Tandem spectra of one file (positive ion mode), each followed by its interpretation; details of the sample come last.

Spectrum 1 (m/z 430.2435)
216.122 100 C10H18NO4+
159.065 32 C7H11O4+
123.117 17 C9H15+
115.040 14 C5H7O3+
217.125 13
430.243 11 C21H36NO8+ precursor
102.092 8 C5H12NO+
242.138 6 C12H20NO4+
99.044 4 C5H7O2+
176.091 4
81.072 3
84.081 3
Annotation: Likely COC(=O)CCC(=O)OCCN1C(C)(C)CC(OC(=O)CCC(=O)OC)CC1(C)C (C21H35NO8, [M+H]+). Likely class: Carboxylic acids and derivatives. Retention 3.4 min.
Chance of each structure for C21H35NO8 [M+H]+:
  COC(=O)CCC(=O)OCCN1C(C)(C)CC(OC(=O)CCC(=O)OC)CC1(C)C (0.78)
  not listed (0.22)

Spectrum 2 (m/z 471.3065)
102.092 100 C5H12NO+
471.306 42 C24H43N2O7+ precursor
123.117 24 C9H15+
128.108 10 C7H14NO+
103.094 8
81.073 6
84.080 5 C5H10N+
202.103 5
124.122 5
184.172 5
302.197 4
Annotation: Likely formula C24H42N2O7 ([M+H]+, ion C24H43N2O7+). Retention 4.7 min.

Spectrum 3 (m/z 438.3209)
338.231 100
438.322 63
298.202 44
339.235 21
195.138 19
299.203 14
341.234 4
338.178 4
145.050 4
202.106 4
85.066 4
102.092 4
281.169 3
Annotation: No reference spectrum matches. Formula candidates: C25H44NO5+ (score 0.80, explains 72%). Under C25H44NO5+: fragments: 341.234 C19H33O5+, 338.231 C19H32NO4+, 298.202 C16H28NO4+, 195.138 C12H19O2+, 145.050 C6H9O4+. Retention 4.6 min.

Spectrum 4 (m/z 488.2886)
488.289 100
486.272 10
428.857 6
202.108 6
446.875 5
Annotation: Tentative composition C28H39N3NaO3+. This scan alone may not settle the call. Retention 5.0 min.

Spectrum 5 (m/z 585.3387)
216.122 100 C10H18NO4+
585.335 25 C29H49N2O10+ precursor
123.117 22 C9H15+
558.015 18
159.065 12 C7H11O4+
324.216 7 C18H30NO4+
371.198 6
202.111 5
217.127 5
242.136 5
Annotation: Tentative composition C29H49N2O10+. Retention 5.2 min.

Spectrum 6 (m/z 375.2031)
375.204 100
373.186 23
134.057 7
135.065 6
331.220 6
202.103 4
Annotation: The ion is C22H28N2NaO2+. Another ion of the same compound would help confirm this. Retention 4.7 min.

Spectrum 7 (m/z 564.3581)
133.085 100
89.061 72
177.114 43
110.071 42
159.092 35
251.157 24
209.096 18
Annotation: The ion is C24H54NO13+. This scan alone may not settle the call. Retention 3.3 min.

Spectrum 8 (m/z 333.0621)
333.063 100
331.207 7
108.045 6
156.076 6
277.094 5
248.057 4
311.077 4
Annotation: Tentative composition C12H14N4NaO4S+. This scan alone may not settle the call. Retention 3.8 min.

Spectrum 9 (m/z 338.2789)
338.280 100 C19H36N3O2+ precursor
226.155 57 C11H20N3O2+
227.159 8
142.086 7 C7H12NO2+
154.134 7 C8H16N3+
166.134 6 C9H16N3+
228.195 4 C13H26NO2+
Annotation: Tentative composition C19H36N3O2+. Retention 4.9 min.

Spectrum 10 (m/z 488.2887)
488.289 100 C28H39N3NaO3+ precursor
403.234 8 C24H32N2NaO2+ (loss of C4H7NO)
404.239 8
Annotation: Tentative composition C28H39N3NaO3+. This scan alone may not settle the call. Retention 5.1 min.

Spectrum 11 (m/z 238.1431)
178.122 100 C11H16NO+ (loss of C2H4O2)
136.112 20 C9H14N+
148.076 18 C9H10NO+ (loss of C4H10O2)
179.127 11
119.085 11 C9H11+
109.064 10 C7H9O+
238.140 7
150.128 6 C10H16N+ (loss of C3H4O3)
155.085 5 C12H11+ (loss of CH9NO3)
149.081 4
135.104 4
137.115 3
180.128 3
Annotation: Likely formula C13H19NO3 ([M+H]+, ion C13H20NO3+). Retention 4.9 min.

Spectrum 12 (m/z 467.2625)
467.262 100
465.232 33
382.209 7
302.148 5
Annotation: Tentative composition C24H36N4NaO4+. This scan alone may not settle the call. Retention 3.3 min.

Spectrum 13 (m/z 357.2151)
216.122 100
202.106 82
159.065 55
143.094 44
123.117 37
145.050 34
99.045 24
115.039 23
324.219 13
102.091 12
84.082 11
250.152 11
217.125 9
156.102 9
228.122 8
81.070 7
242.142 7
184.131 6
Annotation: Likely magnesium adduct ion: MgC17H34N2O2Cl+. Retention 3.4 min.

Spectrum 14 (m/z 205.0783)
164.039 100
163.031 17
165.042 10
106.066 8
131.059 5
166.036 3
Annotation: Tentative composition C11H13N2S+. This scan alone may not settle the call. Retention 3.2 min.

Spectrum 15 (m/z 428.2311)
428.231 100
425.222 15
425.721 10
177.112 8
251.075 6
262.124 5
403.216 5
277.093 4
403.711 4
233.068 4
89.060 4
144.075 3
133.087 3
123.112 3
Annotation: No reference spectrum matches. Formula: undetermined. Low-mass fragments fit 133.087 C6H13O3+, 89.060 C4H9O2+. Retention 3.7 min.

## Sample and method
Species: Mus musculus
Instrument: impact
Preparation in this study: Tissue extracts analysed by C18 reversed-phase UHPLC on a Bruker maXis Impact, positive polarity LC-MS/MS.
Treatment: Candida colonization
Material: vagina
Method: C18 RP-UHPLC positive maXis Impact
Accession: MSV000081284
